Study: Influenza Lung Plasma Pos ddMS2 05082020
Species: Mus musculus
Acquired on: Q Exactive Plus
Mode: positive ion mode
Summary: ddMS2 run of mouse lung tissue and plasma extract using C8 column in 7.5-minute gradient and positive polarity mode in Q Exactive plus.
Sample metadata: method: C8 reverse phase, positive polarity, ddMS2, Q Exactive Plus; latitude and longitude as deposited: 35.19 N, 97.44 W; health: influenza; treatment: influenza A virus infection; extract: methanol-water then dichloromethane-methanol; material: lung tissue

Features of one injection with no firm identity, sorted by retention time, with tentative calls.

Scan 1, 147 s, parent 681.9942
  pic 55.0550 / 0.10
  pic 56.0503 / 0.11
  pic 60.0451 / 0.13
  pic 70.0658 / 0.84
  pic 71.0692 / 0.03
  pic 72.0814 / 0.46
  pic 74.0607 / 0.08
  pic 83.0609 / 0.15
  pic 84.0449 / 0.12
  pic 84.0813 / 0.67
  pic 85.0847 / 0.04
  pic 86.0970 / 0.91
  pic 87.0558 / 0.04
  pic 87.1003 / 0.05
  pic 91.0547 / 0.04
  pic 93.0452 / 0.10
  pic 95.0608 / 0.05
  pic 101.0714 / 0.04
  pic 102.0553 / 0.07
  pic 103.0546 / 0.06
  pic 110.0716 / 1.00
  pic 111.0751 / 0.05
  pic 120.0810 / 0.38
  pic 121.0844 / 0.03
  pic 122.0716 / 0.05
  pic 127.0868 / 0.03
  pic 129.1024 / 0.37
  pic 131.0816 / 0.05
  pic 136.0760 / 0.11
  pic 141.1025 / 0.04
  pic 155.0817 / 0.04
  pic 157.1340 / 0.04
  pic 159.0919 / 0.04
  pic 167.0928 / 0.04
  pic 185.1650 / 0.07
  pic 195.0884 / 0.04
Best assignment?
Fragments with one fitting formula: 110.0716 C5H8N3+, 86.0970 C5H12N+, 70.0658 C4H8N+. No confident formula. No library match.

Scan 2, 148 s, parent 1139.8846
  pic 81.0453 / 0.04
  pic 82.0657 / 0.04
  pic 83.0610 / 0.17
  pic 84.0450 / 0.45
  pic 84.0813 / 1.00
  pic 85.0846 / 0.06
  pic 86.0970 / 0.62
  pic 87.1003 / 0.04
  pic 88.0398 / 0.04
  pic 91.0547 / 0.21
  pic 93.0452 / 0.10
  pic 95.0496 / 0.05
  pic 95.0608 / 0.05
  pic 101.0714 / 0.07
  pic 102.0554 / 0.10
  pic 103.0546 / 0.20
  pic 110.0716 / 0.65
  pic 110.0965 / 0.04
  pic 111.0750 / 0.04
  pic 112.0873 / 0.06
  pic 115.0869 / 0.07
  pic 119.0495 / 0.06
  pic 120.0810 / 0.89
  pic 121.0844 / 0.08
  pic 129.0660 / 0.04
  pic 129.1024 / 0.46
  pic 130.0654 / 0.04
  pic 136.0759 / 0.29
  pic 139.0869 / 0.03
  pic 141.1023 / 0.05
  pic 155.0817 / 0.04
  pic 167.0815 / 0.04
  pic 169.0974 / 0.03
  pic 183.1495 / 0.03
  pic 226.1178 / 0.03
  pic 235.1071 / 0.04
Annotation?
Fragments with one fitting formula: 120.0810 C8H10N+, 110.0716 C5H8N3+, 84.0813 C5H10N+. No confident formula. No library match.

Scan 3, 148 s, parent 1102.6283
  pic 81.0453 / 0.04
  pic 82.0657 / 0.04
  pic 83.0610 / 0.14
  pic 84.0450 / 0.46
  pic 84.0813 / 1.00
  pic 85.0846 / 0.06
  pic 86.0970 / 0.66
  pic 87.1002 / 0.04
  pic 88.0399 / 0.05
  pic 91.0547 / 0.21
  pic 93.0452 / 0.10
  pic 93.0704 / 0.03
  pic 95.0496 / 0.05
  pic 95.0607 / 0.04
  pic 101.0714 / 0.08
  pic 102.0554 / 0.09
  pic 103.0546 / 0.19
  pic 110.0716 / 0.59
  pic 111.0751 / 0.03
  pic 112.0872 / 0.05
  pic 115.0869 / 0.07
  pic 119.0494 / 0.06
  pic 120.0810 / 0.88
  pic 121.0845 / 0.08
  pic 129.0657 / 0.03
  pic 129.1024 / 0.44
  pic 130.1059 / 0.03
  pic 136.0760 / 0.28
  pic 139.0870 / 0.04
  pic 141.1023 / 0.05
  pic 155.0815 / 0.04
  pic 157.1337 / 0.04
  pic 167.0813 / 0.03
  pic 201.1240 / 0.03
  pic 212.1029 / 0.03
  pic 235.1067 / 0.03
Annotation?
Fragments with one fitting formula: 120.0810 C8H10N+, 86.0970 C5H12N+, 84.0813 C5H10N+. No confident formula. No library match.

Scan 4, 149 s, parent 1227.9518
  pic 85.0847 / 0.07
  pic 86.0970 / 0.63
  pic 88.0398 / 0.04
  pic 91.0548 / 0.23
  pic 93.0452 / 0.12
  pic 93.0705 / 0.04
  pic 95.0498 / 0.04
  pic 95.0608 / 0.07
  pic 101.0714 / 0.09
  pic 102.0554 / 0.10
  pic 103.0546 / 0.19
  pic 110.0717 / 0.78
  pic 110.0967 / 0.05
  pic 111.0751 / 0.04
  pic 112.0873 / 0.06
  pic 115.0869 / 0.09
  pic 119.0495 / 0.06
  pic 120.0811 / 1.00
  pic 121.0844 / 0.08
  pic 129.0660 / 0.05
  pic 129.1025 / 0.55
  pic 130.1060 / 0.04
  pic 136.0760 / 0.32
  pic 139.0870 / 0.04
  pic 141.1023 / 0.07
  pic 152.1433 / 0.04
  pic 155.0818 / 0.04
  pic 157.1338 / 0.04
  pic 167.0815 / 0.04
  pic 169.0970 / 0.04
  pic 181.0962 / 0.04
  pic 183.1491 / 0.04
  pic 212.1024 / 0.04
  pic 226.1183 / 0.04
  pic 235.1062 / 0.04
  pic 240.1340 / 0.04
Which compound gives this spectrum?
Fragments with one fitting formula: 120.0811 C8H10N+, 110.0717 C5H8N3+, 86.0970 C5H12N+. No confident formula. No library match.

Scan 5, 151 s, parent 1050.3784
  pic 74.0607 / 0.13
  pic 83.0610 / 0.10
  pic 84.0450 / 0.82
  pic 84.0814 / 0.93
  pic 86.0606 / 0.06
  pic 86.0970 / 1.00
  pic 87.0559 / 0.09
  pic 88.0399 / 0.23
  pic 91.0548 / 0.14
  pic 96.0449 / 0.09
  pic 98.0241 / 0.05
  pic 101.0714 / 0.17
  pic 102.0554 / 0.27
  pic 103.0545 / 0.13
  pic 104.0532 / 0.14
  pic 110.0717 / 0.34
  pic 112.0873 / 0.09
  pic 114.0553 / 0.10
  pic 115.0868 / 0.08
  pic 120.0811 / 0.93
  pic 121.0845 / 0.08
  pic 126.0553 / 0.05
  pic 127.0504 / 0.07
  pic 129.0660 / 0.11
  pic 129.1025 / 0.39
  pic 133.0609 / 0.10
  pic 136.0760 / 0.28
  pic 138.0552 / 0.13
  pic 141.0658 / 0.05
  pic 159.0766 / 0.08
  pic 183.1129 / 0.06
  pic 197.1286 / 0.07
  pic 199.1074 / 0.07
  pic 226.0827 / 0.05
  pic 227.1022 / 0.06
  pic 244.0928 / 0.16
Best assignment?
Fragments with one fitting formula: 120.0811 C8H10N+, 86.0970 C5H12N+, 84.0814 C5H10N+. No confident formula. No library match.

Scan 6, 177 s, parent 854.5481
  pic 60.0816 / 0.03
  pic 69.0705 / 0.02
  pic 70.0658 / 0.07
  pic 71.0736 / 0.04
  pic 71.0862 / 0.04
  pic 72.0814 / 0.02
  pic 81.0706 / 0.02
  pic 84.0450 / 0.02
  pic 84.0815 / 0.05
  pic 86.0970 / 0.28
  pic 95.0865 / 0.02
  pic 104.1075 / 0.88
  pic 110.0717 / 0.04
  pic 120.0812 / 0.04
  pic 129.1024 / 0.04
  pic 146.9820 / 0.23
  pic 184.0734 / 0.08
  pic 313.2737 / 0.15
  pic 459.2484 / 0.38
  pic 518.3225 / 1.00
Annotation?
Fragments with one fitting formula: 104.1075 C5H14NO+, 86.0970 C5H12N+, 70.0658 C4H8N+. No confident formula. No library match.

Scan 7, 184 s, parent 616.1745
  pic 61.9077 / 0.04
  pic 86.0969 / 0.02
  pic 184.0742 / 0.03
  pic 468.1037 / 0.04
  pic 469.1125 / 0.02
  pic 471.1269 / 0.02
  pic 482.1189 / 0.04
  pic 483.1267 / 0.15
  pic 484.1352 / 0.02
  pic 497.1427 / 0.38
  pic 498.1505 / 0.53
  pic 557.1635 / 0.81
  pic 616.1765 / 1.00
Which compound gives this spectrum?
Formula candidates: C40H26NO6+ (91% of fragment height). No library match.

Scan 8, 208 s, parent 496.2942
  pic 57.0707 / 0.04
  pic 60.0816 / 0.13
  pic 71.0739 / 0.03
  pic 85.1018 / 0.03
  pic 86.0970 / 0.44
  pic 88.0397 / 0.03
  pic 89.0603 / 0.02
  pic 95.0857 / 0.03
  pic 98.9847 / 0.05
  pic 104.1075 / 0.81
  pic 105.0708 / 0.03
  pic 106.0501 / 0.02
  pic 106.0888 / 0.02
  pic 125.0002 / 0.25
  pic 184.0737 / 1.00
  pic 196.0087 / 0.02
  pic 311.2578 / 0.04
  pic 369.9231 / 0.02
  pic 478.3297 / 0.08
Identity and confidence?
Fragments with one fitting formula: 104.1075 C5H14NO+, 86.0970 C5H12N+, 60.0816 C3H10N+. Formula candidates: C23H48NO6P2+ (88% of fragment height). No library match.

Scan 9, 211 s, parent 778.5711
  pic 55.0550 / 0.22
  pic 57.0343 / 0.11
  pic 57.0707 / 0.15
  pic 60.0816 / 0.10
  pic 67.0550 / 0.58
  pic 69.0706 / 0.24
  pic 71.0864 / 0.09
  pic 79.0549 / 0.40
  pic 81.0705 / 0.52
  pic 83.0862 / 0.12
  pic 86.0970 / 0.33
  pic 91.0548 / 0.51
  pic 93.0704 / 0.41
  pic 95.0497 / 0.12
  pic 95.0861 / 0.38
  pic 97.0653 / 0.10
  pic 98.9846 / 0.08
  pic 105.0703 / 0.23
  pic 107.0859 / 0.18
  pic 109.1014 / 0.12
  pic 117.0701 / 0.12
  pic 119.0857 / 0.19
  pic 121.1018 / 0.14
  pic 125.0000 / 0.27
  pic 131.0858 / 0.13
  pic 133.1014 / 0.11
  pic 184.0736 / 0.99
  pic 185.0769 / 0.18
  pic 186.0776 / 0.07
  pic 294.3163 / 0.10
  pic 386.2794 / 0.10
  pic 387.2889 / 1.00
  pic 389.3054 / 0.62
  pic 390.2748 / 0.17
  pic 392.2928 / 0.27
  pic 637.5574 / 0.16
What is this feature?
Mass differences fit C2H8NO4P to 637.5574. Ion formula C45H81NO7P+; adduct and structure open. Likely class: Glycerophospholipids. (p = 0.96)

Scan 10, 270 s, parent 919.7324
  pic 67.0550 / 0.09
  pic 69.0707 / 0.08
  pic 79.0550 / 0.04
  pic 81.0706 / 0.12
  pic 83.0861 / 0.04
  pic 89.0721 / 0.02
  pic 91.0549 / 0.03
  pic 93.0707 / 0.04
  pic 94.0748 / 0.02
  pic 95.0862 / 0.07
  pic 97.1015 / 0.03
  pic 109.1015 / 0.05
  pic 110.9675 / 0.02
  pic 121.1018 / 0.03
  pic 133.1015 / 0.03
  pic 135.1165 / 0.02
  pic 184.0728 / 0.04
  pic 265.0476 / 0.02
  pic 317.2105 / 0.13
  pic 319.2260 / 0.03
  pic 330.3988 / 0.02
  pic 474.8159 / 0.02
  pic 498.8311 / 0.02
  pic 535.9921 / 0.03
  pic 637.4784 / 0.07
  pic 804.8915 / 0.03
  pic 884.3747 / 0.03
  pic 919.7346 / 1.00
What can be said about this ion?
Best ion formula, uncertain: C57H100NaO7+.

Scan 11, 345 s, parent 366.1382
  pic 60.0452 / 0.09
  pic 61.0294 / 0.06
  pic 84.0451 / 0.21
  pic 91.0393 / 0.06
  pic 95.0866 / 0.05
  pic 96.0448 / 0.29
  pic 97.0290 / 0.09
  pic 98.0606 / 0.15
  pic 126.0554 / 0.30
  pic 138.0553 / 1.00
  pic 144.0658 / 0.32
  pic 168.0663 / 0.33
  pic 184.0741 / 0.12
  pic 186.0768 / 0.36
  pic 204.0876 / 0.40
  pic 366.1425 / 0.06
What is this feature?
Mass differences fit C6H10O5 to 204.0876, C6H12O6 to 186.0768. [M+H-H2O]+ of C14H25NO11; probably Gal.beta.1-4GlcNAc, CC(=O)NC1C(O)OC(CO)C(OC2OC(CO)C(O)C(O)C2O)C1O or a near isomer. (p = 0.84).
Ranked candidates: Glycan Lacto-N-biose, CC(=O)NC1C(O)OC(CO)C(O)C1OC1OC(CO)C(O)C(O)C1O as [M+H-H2O]+: 0.17; Gal.beta.1-4GlcNAc, CC(=O)NC1C(O)OC(CO)C(OC2OC(CO)C(O)C(O)C2O)C1O as [M+H-H2O]+: 0.08; GlcNAcbeta1-3Galbeta, CC(=O)NC1C(OC2C(O)C(O)OC(CO)C2O)OC(CO)C(O)C1O as [M+H-H2O]+: 0.04; CC(=O)NC1C2OCC(O2)C(OC2OC(CO)C(O)C(O)C2O)C1O as [M+H]+: 0.04; none of these: 0.67

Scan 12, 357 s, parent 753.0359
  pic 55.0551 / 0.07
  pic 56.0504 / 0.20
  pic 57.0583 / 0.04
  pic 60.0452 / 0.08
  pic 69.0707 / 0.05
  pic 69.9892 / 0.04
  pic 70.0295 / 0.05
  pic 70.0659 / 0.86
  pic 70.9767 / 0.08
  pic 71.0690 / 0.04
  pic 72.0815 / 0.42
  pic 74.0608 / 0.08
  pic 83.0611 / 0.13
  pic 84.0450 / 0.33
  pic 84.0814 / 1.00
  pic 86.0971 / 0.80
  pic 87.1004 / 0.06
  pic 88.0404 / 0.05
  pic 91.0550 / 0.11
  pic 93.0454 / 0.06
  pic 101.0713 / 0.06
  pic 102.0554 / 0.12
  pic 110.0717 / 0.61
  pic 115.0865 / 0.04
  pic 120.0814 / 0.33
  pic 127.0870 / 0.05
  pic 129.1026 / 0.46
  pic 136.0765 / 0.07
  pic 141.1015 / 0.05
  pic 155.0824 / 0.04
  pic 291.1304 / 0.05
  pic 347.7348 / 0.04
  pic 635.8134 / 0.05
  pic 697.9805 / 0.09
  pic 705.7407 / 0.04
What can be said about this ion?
Fragments with one fitting formula: 86.0971 C5H12N+, 84.0814 C5H10N+, 70.0659 C4H8N+. No confident formula. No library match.

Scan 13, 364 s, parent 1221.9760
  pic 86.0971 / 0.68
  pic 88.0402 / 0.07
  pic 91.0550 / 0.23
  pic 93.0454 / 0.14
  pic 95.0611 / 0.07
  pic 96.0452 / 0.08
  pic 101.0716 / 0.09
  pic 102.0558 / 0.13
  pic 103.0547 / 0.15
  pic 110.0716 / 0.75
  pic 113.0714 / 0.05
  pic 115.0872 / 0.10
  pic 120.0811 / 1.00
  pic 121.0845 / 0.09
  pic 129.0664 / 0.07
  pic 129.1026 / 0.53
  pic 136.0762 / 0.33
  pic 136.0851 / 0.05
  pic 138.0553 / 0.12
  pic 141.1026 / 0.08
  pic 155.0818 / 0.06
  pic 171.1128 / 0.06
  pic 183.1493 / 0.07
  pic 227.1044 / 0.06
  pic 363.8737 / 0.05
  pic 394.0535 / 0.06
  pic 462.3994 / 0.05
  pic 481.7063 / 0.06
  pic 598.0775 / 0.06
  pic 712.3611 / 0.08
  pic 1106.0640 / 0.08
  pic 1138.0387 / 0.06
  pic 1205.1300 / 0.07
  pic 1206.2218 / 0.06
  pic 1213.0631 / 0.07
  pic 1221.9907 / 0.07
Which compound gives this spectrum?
Fragments with one fitting formula: 120.0811 C8H10N+, 110.0716 C5H8N3+, 86.0971 C5H12N+. No confident formula. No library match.
